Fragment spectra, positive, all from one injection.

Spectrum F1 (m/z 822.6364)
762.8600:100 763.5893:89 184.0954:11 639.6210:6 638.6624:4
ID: Tentative composition C48H89NO7P+. This scan alone may not settle the call. Some main peaks are unassigned, so the spectrum may be mixed. It comes off at 22.6 min.

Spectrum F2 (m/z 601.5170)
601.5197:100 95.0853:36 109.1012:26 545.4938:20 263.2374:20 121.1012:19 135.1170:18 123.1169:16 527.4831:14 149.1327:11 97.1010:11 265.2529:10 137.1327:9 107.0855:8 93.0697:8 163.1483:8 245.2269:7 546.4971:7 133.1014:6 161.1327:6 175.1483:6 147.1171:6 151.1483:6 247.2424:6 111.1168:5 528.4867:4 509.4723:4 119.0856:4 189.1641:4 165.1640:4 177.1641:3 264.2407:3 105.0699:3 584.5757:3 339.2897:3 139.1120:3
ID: Tentative composition C39H69O4+. Confidence 0.85. It comes off at 22.3 min.
Assigned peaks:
- m/z 93.0697 C7H9+
- m/z 95.0853 C7H11+
- m/z 97.1010 C7H13+
- m/z 105.0699 C8H9+
- m/z 107.0855 C8H11+
- m/z 109.1012 C8H13+
- m/z 111.1168 C8H15+
- m/z 119.0856 C9H11+
- m/z 121.1012 C9H13+
- m/z 123.1169 C9H15+
- m/z 133.1014 C10H13+
- m/z 135.1170 C10H15+
- m/z 137.1327 C10H17+
- m/z 139.1120 C9H15O+
- m/z 147.1171 C11H15+
- m/z 149.1327 C11H17+
- m/z 151.1483 C11H19+
- m/z 161.1327 C12H17+
- m/z 163.1483 C12H19+
- m/z 165.1640 C12H21+
- m/z 175.1483 C13H19+
- m/z 177.1641 C13H21+
- m/z 189.1641 C14H21+
- m/z 245.2269 C18H29+
- m/z 247.2424 C18H31+
- m/z 263.2374 C18H31O+
- m/z 265.2529 C18H33O+
- m/z 339.2897 C21H39O3+
- m/z 509.4723 C36H61O+
- m/z 527.4831 C36H63O2+
- m/z 545.4938 C36H65O3+
- m/z 601.5197 precursor

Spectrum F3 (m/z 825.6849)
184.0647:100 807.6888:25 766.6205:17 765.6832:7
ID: Probably SM 43:3;O2, C48H93N2O6P, as [M+H]+. This scan alone may not settle the call. Confidence 0.85. It comes off at 22.6 min.
Assigned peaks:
- m/z 766.6205 C46H87O6P+•

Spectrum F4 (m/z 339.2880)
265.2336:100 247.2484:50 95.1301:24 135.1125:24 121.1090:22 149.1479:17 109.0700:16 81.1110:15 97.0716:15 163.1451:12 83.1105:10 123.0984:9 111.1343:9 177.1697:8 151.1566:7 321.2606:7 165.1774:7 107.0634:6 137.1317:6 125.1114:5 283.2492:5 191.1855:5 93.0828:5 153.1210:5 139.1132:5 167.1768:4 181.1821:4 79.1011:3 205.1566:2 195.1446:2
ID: The ion is C21H39O3+. This scan alone may not settle the call. Some main peaks are unassigned, so the spectrum may be mixed. It comes off at 23.2 min.

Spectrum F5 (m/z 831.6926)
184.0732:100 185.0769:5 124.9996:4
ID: Likely formula C47H95N2O7P ([M+H]+, ion C47H96N2O7P+). Confidence 0.85. It comes off at 22.4 min.
Assigned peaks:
- m/z 124.9996 C2H6O4P+
- m/z 184.0732 C5H15NO4P+

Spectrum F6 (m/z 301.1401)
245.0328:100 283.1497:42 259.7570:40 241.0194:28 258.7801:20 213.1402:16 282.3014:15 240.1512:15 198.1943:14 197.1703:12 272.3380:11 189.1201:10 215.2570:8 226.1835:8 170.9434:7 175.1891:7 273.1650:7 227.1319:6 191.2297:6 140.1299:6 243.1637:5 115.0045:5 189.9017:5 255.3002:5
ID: Tentative composition C16H22NaO4+. This scan alone may not settle the call. It comes off at 22.9 min.

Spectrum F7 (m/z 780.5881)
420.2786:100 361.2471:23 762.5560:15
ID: Tentative composition C45H83NO7P+. This scan alone may not settle the call. Confidence 0.81. It comes off at 22.9 min.
Assigned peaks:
- m/z 420.2786 C25H41O3P+•
- m/z 762.5560 C45H79O7P+•

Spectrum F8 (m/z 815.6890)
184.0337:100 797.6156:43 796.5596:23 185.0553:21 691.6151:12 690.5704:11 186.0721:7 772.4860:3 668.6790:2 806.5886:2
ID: Tentative composition C47H94N2O6P+. The selected precursor is its M+2 isotope peak. It comes off at 22.8 min.

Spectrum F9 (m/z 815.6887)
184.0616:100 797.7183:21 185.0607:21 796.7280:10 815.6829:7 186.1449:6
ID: Probably SM 42:2;O2, C47H93N2O6P, as [M+H]+. The selected precursor is its M+2 isotope peak. Confidence 0.75. It comes off at 23.3 min.

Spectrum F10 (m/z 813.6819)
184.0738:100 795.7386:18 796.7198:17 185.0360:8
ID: Probably SM 42:2;O2, C47H93N2O6P, as [M+H]+. Confidence 0.90. It comes off at 22.9 min.
Assigned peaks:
- m/z 184.0738 C5H15NO4P+
- m/z 185.0360 C8H10O3P+

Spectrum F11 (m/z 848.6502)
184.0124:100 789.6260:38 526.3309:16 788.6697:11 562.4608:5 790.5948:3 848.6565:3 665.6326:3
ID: Likely formula C50H90NO7P ([M+H]+, ion C50H91NO7P+). This scan alone may not settle the call. Confidence 0.75. It comes off at 22.5 min.
Assigned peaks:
- m/z 562.4608 C31H65NO5P+
- m/z 848.6565 precursor

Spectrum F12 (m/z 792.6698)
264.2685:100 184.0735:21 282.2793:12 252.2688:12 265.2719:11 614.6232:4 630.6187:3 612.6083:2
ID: A weak lead: HexCer 42:2;O2, C48H91NO8, [M+H-H2O]+. Confidence 0.69. It comes off at 23.3 min.
Assigned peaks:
- m/z 184.0735 C9H12O4+•
- m/z 252.2688 C17H34N+
- m/z 264.2685 C18H34N+
- m/z 282.2793 C18H36NO+
- m/z 614.6232 C42H80NO+

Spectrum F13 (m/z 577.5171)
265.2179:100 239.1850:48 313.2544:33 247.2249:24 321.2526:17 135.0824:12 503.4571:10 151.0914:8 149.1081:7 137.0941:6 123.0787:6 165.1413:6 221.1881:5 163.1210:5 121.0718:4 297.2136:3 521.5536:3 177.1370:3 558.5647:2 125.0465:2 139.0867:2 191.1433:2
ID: The ion is C37H69O4+. This scan alone may not settle the call. It comes off at 23.1 min.

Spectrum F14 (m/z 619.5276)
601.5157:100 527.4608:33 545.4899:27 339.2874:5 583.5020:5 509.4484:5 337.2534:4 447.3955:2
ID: The ion is C39H71O5+. This scan alone may not settle the call. It comes off at 22.3 min.

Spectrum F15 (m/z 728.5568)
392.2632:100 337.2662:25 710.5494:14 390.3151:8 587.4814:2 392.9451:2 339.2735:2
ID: Tentative composition C41H79NO7P+. This scan alone may not settle the call. It comes off at 22.0 min.

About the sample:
Sample origin: Homo sapiens
Preparation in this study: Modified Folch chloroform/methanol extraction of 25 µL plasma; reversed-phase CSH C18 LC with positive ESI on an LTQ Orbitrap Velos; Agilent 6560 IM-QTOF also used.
This injection: extract: modified Folch chloroform/methanol; method: LC-MS positive mode, Orbitrap Velos, CSH column; material: plasma
Dataset: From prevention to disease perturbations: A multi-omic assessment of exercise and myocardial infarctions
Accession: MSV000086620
